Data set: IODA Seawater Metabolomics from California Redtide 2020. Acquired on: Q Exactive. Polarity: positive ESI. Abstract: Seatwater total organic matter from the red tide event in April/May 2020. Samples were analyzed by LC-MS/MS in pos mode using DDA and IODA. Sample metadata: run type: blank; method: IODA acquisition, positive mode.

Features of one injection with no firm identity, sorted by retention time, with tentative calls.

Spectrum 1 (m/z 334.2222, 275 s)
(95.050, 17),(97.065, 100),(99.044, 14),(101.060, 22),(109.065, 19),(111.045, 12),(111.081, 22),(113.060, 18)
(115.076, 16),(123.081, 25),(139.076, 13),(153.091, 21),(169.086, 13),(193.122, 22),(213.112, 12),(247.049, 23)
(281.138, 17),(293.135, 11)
Ion formula probably C16H32NO6+.
Peaks: 95.050: C6H7O+ | 97.065: C6H9O+ | 99.044: C5H7O2+ | 101.060: C5H9O2+ | 109.065: C7H9O+ | 111.045: C6H7O2+ | 111.081: C7H11O+ | 113.060: C6H9O2+ | 115.076: C6H11O2+ | 139.076: C8H11O2+ | 153.091: C9H13O2+ | 169.086: C9H13O3+

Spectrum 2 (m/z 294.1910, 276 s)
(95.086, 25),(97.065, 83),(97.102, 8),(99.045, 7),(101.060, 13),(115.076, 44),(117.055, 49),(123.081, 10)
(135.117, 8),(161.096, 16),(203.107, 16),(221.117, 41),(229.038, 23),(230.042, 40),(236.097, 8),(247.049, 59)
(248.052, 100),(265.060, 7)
Ion formula probably C13H28NO6+. A better scan would help confirm this.

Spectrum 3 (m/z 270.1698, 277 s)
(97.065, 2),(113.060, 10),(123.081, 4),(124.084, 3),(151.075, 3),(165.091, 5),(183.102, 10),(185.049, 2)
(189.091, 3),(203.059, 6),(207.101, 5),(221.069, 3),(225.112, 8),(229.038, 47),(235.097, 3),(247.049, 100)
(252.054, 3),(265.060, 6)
Ion formula probably C14H24NO4+. Much of the strong signal is not assigned to this ion.

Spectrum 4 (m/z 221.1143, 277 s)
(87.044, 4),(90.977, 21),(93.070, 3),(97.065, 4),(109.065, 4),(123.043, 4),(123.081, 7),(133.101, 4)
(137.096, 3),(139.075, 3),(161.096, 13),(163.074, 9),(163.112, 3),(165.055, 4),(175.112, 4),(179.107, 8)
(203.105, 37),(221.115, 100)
Likely formula C11H18O3 ([M+Na]+, ion C11H18NaO3+). This ion alone may not settle the call.
Peaks: 87.044: C4H7O2+ | 93.070: C7H9+ | 97.065: C6H9O+ | 109.065: C7H9O+ | 123.043: C7H7O2+ (C4H11NaO lost) | 133.101: C10H13+ (CH5NaO3 lost) | 139.075: C8H11O2+ (C3H7NaO lost) | 161.096: C11H13O+ (H5NaO2 lost) | 163.074: C8H12NaO2+ (C3H6O lost) | 163.112: C11H15O+ (H3NaO2 lost) | 179.107: C11H15O2+ (H3NaO lost) | 203.105: C11H16NaO2+ (H2O lost) | 221.115: C11H18NaO3+ precursor

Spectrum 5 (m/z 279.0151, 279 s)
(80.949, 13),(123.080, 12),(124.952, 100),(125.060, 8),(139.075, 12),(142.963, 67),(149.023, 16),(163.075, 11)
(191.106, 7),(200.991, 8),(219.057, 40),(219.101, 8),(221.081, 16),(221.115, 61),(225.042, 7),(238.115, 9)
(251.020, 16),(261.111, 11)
Losses from the precursor: CO to 251.020.

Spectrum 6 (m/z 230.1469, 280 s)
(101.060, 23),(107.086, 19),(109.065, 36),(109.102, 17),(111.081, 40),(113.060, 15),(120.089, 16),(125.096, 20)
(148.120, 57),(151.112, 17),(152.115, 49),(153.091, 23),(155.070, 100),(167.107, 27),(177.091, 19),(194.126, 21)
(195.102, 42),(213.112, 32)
Losses from the precursor: 2 H2O to 194.126.

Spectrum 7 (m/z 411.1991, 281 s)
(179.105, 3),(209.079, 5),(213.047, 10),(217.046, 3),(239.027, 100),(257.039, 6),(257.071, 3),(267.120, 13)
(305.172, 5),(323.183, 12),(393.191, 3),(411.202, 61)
Ion formula probably C19H32NaO8+. A better scan would help confirm this. Much of the strong signal is not assigned to this ion.

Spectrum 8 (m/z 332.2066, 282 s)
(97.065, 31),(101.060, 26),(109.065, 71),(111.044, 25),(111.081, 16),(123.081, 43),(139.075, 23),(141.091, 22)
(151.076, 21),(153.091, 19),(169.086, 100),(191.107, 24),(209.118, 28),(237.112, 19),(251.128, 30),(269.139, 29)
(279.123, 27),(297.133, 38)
Ion formula probably C16H30NO6+.
Peaks: 97.065: C6H9O+ | 101.060: C5H9O2+ | 109.065: C7H9O+ | 111.044: C6H7O2+ | 111.081: C7H11O+ | 139.075: C8H11O2+ | 141.091: C8H13O2+ | 151.076: C9H11O2+ | 153.091: C9H13O2+ | 169.086: C9H13O3+ | 237.112: C13H17O4+ (C3H13NO2 lost) | 251.128: C14H19O4+ (C2H11NO2 lost) | 269.139: C14H21O5+ (C2H9NO lost)

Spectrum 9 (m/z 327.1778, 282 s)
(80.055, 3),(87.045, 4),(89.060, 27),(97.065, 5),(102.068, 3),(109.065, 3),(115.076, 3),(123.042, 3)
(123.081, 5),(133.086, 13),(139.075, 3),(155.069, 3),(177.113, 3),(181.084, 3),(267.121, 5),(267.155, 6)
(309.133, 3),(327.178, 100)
Ion formula probably C15H28NaO6+.
Peaks: 87.045: C4H7O2+ | 89.060: C4H9O2+ | 97.065: C6H9O+ | 109.065: C7H9O+ | 115.076: C6H11O2+ | 123.042: C5H8NaO2+ | 133.086: C6H13O3+ | 139.075: C8H11O2+ | 155.069: C6H12NaO3+ | 177.113: C8H17O4+ | 181.084: C8H14NaO3+ | 267.121: C12H20NaO5+ (C3H8O lost) | 327.178: C15H28NaO6+ precursor

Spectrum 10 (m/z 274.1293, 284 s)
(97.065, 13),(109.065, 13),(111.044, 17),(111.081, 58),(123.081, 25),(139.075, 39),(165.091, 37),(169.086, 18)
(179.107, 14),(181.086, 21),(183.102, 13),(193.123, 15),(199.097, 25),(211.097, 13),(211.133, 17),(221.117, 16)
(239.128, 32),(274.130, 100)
Ranked ion formulas (unconfirmed): C12H20NO6+ (89% of fragment height). Assuming C12H20NO6+: peaks explained: 211.097 C11H15O4+, 199.097 C10H15O4+, 183.102 C10H15O3+, 181.086 C10H13O3+, 179.107 C11H15O2+, 169.086 C9H13O3+, 165.091 C10H13O2+, 139.075 C8H11O2+, 111.081 C7H11O+, 111.044 C6H7O2+, 109.065 C7H9O+, 97.065 C6H9O+.

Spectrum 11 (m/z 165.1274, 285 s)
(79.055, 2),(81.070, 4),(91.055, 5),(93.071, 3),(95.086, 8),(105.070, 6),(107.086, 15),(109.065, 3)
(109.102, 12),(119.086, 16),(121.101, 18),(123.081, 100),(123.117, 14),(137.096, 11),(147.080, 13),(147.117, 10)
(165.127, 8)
The ion is C11H17O+. A better scan would help confirm this.
Peaks: 91.055: C7H7+ (C4H10O lost) | 95.086: C7H11+ (C4H6O lost) | 105.070: C8H9+ (C3H8O lost) | 107.086: C8H11+ (C3H6O lost) | 109.102: C8H13+ (C3H4O lost) | 119.086: C9H11+ (C2H6O lost) | 123.117: C9H15+ (C2H2O lost) | 147.117: C11H15+ (H2O lost) | 165.127: C11H17O+ precursor

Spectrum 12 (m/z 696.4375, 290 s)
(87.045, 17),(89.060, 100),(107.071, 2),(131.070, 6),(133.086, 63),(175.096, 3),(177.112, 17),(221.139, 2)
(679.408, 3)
Likely HO-PEG15-OH, OCCOCCOCCOCCOCCOCCOCCOCCOCCOCCOCCOCCOCCOCCOCCO (C30H62O16, [M+NH4]+). Class: Organooxygen compounds.
Peaks: 87.045: C4H7O2+ | 89.060: C4H9O2+ (*CCOCCO) | 131.070: C6H11O3+ | 133.086: C6H13O3+ (*CCOCCOCCO) | 177.112: C8H17O4+ (*CCOCCOCCOCCO)
Chance of each structure for C30H62O16 [M+NH4]+: HO-PEG15-OH, OCCOCCOCCOCCOCCOCCOCCOCCOCCOCCOCCOCCOCCOCCOCCO 0.89 | not listed 0.11

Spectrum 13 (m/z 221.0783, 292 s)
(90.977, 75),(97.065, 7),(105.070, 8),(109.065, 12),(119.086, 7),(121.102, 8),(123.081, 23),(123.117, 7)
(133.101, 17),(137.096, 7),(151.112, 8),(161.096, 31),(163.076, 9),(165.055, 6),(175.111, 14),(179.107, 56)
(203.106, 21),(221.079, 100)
Ion formula probably C10H14NaO4+. This ion alone may not settle the call.

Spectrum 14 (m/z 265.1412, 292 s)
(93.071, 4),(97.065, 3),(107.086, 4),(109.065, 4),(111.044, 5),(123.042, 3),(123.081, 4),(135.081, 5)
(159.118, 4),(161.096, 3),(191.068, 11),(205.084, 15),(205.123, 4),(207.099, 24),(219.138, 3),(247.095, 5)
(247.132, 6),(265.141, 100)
Likely formula C13H22O4 ([M+Na]+, ion C13H22NaO4+).
Peaks: 93.071: C7H9+ | 97.065: C6H9O+ | 107.086: C8H11+ | 109.065: C7H9O+ | 111.044: C6H7O2+ | 123.042: C5H8NaO2+ | 135.081: C9H11O+ | 159.118: C12H15+ | 161.096: C11H13O+ | 191.068: C9H12NaO3+ (C4H10O lost) | 205.084: C10H14NaO3+ (C3H8O lost) | 205.123: C13H17O2+ (H5NaO2 lost) | 207.099: C10H16NaO3+ (C3H6O lost) | 247.132: C13H20NaO3+ (H2O lost) | 265.141: C13H22NaO4+ precursor

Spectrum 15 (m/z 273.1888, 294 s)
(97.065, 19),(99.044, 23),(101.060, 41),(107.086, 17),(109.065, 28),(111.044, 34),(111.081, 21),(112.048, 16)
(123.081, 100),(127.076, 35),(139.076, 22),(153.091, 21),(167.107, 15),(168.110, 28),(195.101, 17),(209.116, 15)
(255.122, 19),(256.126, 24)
Ranked ion formulas (unconfirmed): C15H29O2S+ (65% of fragment height).

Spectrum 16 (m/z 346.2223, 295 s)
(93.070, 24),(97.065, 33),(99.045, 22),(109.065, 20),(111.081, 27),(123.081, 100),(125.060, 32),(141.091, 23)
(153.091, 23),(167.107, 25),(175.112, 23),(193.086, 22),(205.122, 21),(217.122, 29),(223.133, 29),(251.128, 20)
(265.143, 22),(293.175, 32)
Likely formula C17H28O6 ([M+NH4]+, ion C17H32NO6+).
Peaks: 93.070: C7H9+ | 97.065: C6H9O+ | 99.045: C5H7O2+ | 109.065: C7H9O+ | 111.081: C7H11O+ | 125.060: C7H9O2+ | 141.091: C8H13O2+ | 153.091: C9H13O2+ | 167.107: C10H15O2+ | 175.112: C12H15O+ | 217.122: C14H17O2+ | 251.128: C14H19O4+ (C3H13NO2 lost) | 293.175: C17H25O4+ (2 H2O + NH3 lost)

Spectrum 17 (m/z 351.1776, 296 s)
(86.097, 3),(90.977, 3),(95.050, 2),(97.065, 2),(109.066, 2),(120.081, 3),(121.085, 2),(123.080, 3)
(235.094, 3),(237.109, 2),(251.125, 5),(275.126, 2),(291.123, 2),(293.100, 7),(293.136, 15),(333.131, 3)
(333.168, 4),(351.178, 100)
Ranked ion formulas (unconfirmed): C15H31N2O3S2+ (82% of fragment height). Losses from the precursor: H2O to 333.168. By mass alone: 120.081 C8H10N+, 109.066 C7H9O+, 86.097 C5H12N+. Commonly read as 120.081 (phenylalanine immonium), 86.097 (leucine or isoleucine immonium), though other structures fit.

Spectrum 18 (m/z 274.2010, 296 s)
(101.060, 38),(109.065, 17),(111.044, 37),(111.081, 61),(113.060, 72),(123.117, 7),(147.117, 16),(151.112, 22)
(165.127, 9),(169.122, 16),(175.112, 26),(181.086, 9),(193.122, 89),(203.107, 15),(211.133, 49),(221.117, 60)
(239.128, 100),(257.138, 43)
Likely formula C14H24O4 ([M+NH4]+, ion C14H28NO4+).
Peaks: 101.060: C5H9O2+ | 109.065: C7H9O+ | 111.044: C6H7O2+ | 111.081: C7H11O+ | 113.060: C6H9O2+ | 123.117: C9H15+ | 147.117: C11H15+ | 165.127: C11H17O+ | 169.122: C10H17O2+ | 175.112: C12H15O+ (C2H13NO3 lost) | 193.122: C12H17O2+ (C2H11NO2 lost) | 211.133: C12H19O3+ (C2H9NO lost)

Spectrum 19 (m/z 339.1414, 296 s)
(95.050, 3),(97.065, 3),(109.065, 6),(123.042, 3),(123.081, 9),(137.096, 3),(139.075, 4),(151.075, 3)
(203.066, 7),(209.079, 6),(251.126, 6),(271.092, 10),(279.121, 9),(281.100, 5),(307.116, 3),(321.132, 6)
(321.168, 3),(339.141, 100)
Ion formula probably C15H24NaO7+.
Peaks: 95.050: C6H7O+ | 97.065: C6H9O+ | 109.065: C7H9O+ | 123.042: C5H8NaO2+ | 139.075: C8H11O2+ | 151.075: C9H11O2+ | 209.079: C9H14NaO4+ | 251.126: C12H20NaO4+ (C3H4O3 lost) | 279.121: C13H20NaO5+ (C2H4O2 lost) | 281.100: C12H18NaO6+ (C3H6O lost) | 307.116: C14H20NaO6+ (CH4O lost) | 321.132: C15H22NaO6+ (H2O lost) | 339.141: C15H24NaO7+ precursor

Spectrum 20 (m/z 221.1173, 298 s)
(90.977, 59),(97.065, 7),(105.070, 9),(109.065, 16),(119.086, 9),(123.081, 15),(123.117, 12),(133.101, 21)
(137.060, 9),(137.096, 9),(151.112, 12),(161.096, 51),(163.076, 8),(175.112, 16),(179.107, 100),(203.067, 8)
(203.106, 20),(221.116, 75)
Losses from the precursor: C2H2O to 179.107, CH2O2 to 175.112, C2H4O2 to 161.096. By mass alone: 133.101 C10H13+, 123.117 C9H15+, 119.086 C9H11+, 105.070 C8H9+.

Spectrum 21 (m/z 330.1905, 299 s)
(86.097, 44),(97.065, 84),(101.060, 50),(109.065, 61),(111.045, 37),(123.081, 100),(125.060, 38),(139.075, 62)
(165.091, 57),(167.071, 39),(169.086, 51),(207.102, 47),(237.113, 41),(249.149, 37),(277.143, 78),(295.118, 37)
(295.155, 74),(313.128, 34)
Ranked ion formulas (unconfirmed): C16H28NO6+ (87% of fragment height). Assuming C16H28NO6+: assigned ions: 295.155 C16H23O5+, 277.143 C16H21O4+, 249.149 C15H21O3+, 237.113 C13H17O4+, 169.086 C9H13O3+, 167.071 C9H11O3+, 165.091 C10H13O2+, 139.075 C8H11O2+, 125.060 C7H9O2+, 111.045 C6H7O2+, 109.065 C7H9O+, 101.060 C5H9O2+, 97.065 C6H9O+. Losses from the precursor: H2O + NH3 to 295.155.

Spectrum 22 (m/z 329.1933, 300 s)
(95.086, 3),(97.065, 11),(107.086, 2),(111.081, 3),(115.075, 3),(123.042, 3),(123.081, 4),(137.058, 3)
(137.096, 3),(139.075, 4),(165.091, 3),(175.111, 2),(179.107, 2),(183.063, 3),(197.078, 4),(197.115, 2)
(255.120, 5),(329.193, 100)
By mass alone: 107.086 C8H11+, 95.086 C7H11+.

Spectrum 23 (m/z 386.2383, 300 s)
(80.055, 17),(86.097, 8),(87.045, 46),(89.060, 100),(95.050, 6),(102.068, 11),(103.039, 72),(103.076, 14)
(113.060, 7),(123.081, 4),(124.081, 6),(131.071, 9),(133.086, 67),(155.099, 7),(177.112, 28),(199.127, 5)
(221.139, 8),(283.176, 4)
Likely formula C16H32O9 ([M+NH4]+, ion C16H36NO9+).
Peaks: 87.045: C4H7O2+ | 89.060: C4H9O2+ | 95.050: C6H7O+ | 103.039: C4H7O3+ | 103.076: C5H11O2+ | 113.060: C6H9O2+ | 131.071: C6H11O3+ | 133.086: C6H13O3+ | 177.112: C8H17O4+ | 221.139: C10H21O5+

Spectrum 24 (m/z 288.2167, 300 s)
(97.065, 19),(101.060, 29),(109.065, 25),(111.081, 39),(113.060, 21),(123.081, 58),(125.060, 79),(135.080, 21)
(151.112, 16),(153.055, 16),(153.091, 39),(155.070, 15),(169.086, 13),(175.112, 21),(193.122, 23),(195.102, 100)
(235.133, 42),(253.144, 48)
Ion formula probably C15H30NO4+.
Peaks: 97.065: C6H9O+ | 101.060: C5H9O2+ | 109.065: C7H9O+ | 111.081: C7H11O+ | 113.060: C6H9O2+ | 125.060: C7H9O2+ | 135.080: C9H11O+ | 151.112: C10H15O+ | 153.055: C8H9O3+ | 153.091: C9H13O2+ | 155.070: C8H11O3+ | 175.112: C12H15O+ | 193.122: C12H17O2+ (C3H13NO2 lost)

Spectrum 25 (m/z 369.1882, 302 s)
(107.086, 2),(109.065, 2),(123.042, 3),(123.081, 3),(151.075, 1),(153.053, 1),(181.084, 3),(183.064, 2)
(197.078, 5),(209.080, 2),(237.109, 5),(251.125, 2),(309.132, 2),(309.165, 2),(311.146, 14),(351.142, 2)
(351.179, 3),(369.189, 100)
Likely formula C17H30O7 ([M+Na]+, ion C17H30NaO7+).
Peaks: 107.086: C8H11+ | 109.065: C7H9O+ | 123.042: C5H8NaO2+ | 153.053: C6H10NaO3+ | 181.084: C8H14NaO3+ | 183.064: C7H12NaO4+ | 197.078: C8H14NaO4+ | 209.080: C9H14NaO4+ | 237.109: C11H18NaO4+ | 251.125: C12H20NaO4+ | 309.132: C14H22NaO6+ (C3H8O lost) | 311.146: C14H24NaO6+ (C3H6O lost) | 351.179: C17H28NaO6+ (H2O lost) | 369.189: C17H30NaO7+ precursor
